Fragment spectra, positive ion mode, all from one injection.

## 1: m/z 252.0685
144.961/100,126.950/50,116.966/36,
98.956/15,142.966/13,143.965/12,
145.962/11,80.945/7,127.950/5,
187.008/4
Likely inorganic or metal-containing ion. It comes off at 0.4 min.

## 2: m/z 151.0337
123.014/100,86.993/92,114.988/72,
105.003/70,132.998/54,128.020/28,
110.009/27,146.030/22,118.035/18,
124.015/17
Probably not a sample metabolite as such: magnesium adduct ion, MgC5H7N2O2+. This scan alone may not settle the call. It comes off at 0.6 min.

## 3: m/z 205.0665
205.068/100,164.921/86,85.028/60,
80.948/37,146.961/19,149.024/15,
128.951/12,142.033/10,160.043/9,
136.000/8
Ion formula C6H14NaO6+; adduct and structure open. Some main peaks are unassigned, so the spectrum may be mixed. It comes off at 0.8 min.

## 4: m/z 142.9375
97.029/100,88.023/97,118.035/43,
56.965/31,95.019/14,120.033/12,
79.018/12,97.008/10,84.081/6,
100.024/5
No annotation. It comes off at 0.9 min.

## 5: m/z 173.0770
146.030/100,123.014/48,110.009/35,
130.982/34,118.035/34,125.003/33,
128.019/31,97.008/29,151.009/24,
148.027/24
Unknown. It comes off at 1.0 min.

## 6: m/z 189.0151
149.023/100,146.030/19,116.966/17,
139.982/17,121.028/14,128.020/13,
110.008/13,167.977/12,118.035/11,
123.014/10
Tentative composition C8H6NaO4+. Some main peaks are unassigned, so the spectrum may be mixed. It comes off at 1.1 min.

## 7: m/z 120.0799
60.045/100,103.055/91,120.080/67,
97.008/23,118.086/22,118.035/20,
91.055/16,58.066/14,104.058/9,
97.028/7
Ion formula C8H10N+; adduct and structure open. Possibly formed in the source. It comes off at 1.2 min.

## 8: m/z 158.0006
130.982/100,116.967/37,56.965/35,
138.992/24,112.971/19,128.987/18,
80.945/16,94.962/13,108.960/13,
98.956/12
Likely inorganic or metal-containing ion. It comes off at 1.4 min.

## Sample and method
Source: Taonia atomaria
MS platform: LCMS-qTOF
Preparation in this study: Algal surface extracted for 5 seconds with methanol; analysed by LC-qTOF mass spectrometry.
Sample: extract: methanol, 5 s surface rinse; material: algal surface extract
Data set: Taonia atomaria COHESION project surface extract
